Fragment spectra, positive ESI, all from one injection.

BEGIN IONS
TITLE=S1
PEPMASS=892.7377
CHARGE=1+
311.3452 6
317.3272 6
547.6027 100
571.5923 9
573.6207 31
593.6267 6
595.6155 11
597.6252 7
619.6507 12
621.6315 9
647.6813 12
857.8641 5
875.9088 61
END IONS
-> Best ion formula, uncertain: C57H98NO6+. RT = 26.4 min.
Fragment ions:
- 595.6155 = C43H79+
- 621.6315 = C45H81+

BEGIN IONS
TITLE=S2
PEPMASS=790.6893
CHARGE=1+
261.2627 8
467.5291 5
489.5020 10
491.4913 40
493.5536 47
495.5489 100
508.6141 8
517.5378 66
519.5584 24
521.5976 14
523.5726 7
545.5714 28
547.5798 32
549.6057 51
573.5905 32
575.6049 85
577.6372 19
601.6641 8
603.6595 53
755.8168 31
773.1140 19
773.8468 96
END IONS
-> Best ion formula, uncertain: C49H92NO6+. RT = 26.4 min

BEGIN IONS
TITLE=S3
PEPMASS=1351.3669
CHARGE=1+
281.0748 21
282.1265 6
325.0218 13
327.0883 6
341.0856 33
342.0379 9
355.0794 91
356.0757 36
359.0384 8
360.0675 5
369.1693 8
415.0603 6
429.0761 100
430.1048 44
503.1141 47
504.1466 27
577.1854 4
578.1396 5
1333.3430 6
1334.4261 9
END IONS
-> Reads as siloxane background ion. This scan alone may not settle the call. RT = 26.4 min

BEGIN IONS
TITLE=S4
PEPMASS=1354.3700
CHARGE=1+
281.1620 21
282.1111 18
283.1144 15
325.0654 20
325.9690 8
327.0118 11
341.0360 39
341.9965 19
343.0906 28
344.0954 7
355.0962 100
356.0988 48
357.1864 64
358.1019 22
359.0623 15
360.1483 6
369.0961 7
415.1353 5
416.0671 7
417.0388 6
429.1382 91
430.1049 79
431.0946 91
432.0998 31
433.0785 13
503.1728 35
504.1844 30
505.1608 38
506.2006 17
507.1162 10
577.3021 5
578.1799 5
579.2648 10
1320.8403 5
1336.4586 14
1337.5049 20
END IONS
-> Reads as siloxane background ion. This scan alone may not settle the call. RT = 26.4 min

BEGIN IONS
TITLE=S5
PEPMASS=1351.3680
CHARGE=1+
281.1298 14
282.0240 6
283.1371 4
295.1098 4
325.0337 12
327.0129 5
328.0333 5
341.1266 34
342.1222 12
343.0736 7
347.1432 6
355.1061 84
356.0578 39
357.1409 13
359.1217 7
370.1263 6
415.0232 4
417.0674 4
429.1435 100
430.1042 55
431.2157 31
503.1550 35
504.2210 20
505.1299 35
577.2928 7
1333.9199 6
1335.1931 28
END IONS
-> Reads as siloxane background ion. This scan alone may not settle the call. RT = 26.6 min

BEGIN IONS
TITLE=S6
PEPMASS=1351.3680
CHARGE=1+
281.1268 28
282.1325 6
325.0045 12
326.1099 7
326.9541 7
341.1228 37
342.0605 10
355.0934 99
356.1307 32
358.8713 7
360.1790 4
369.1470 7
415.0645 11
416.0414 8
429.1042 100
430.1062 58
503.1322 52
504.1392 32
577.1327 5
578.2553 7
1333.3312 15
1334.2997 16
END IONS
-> Reads as siloxane background ion. This scan alone may not settle the call. RT = 26.6 min

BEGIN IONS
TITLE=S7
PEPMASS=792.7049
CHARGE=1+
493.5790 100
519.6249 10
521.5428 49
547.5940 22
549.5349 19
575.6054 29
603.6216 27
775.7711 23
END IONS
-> Best ion formula, uncertain: C49H94NO6+. RT = 26.6 min

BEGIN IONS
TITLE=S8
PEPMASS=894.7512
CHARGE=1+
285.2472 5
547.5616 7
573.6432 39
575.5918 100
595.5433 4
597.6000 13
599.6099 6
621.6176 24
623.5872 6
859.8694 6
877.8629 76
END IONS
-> Best ion formula, uncertain: C57H100NO6+. RT = 26.8 min

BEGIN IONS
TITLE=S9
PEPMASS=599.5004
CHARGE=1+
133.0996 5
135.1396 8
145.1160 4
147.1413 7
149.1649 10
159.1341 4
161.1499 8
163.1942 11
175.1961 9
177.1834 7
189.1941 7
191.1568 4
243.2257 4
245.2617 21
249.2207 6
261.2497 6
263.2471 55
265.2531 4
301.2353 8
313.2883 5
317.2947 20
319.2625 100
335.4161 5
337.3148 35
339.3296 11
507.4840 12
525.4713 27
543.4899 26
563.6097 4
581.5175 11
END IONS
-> Best ion formula, uncertain: C39H67O4+. RT = 26.9 min

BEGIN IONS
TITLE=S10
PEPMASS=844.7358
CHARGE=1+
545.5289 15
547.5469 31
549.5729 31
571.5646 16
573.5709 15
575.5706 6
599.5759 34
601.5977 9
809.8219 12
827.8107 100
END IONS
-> Best ion formula, uncertain: C53H98NO6+. RT = 26.9 min

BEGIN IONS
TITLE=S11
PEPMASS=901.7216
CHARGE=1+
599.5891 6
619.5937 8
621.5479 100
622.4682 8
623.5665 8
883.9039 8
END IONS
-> Ion formula C57H98NaO6+; adduct and structure open. This scan alone may not settle the call. RT = 26.9 min

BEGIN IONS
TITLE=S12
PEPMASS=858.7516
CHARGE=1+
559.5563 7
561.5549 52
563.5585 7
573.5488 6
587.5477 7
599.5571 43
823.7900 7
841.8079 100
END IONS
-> Best ion formula, uncertain: C54H100NO6+. This scan alone may not settle the call. Some main peaks are unassigned, so the spectrum may be mixed. RT = 27.1 min

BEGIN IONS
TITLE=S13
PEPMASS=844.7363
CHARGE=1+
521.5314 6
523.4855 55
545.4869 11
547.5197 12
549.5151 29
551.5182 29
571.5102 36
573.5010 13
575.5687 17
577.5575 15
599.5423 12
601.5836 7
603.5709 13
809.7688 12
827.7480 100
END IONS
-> Best ion formula, uncertain: C53H98NO6+. RT = 27.1 min

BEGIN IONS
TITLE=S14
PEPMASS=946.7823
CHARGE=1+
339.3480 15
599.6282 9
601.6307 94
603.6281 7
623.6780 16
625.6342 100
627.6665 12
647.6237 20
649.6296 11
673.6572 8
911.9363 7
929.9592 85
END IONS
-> Best ion formula, uncertain: C61H104NO6+. RT = 27.1 min

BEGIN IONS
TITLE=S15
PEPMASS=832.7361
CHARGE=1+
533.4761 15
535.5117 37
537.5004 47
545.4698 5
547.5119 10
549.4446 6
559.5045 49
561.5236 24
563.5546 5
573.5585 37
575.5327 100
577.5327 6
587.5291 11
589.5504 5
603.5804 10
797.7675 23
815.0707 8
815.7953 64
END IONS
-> Best ion formula, uncertain: C52H98NO6+. RT = 27.1 min

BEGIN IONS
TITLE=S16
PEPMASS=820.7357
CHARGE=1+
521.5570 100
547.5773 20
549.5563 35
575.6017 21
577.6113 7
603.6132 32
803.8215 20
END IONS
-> Best ion formula, uncertain: C51H98NO6+. This scan alone may not settle the call. RT = 27.2 min

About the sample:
MS platform: LTQ Velos ETD
Method: LC-MS/MS lipidomics, positive mode
Run type: pooled QC
Study: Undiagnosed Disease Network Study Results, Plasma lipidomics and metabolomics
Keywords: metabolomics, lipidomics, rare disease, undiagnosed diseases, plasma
